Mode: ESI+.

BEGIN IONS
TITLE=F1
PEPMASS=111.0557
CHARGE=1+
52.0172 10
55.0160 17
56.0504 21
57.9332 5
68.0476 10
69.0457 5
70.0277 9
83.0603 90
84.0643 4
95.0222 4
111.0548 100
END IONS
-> Likely formula C5H6N2O ([M+H]+, ion C5H7N2O+). RT 71 s.
Peak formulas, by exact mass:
52.0172 C3H2N+ loss of C2H5NO
56.0504 C3H6N+ loss of C2HNO
68.0476 C4H6N+ loss of HNCO
69.0457 C3H5N2+ loss of C2H2O
70.0277 C3H4NO+ loss of C2H3N
83.0603 C4H7N2+ loss of CO
95.0222 C4H3N2O+ loss of CH4
111.0548 precursor

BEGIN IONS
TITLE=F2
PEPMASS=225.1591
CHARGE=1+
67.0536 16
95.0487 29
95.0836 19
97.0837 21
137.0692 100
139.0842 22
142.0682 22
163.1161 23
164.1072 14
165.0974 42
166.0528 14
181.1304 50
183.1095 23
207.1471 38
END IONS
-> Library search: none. No formula scored well. RT 79 s.

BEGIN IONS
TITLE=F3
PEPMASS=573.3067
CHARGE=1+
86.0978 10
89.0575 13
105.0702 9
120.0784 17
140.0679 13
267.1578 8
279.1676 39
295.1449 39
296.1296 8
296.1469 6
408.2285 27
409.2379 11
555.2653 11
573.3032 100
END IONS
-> Likely formula C33H40N4O5 ([M+H]+, ion C33H41N4O5+). A better scan would help confirm this. RT 99 s.
Structure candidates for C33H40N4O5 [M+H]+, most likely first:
CC(C)CC(NC(=O)C(Cc1ccccc1)NC(=O)C(N)Cc1ccccc1)C(=O)NC(Cc1ccccc1)C(=O)O (in silico) (13%)
CCC(C)C(NC(=O)C(Cc1ccccc1)NC(=O)C(N)Cc1ccccc1)C(=O)NC(Cc1ccccc1)C(=O)O (in silico) (6%)
other (81%)
Peak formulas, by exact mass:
86.0978 C5H12N+
105.0702 C8H9+
573.3032 precursor

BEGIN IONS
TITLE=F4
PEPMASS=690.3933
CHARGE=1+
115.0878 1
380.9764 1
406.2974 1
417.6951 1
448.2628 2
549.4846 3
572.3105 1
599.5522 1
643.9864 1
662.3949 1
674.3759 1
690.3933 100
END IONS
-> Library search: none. No formula scored well. Neutral losses: CO to 662.3949. By mass alone: 115.0878 C5H11N2O+. RT 123 s.

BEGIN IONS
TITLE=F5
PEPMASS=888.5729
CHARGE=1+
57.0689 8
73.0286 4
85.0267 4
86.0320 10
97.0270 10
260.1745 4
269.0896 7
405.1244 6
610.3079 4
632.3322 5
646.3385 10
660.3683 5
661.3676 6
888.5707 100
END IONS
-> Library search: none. No formula scored well. By mass alone: 73.0286 C3H5O2+, 57.0689 C4H9+. RT 190 s.

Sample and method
Organism: Antarctic bacteria
Acquired on: Agilent QTOF
Preparation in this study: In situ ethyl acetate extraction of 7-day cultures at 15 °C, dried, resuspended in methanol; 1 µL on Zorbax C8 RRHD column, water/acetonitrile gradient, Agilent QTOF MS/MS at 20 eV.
Medium: SCA
Treatment: untreated control
Title: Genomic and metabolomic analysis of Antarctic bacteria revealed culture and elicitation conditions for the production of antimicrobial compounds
Tags: Metabolome, Antarctic, Bacteria
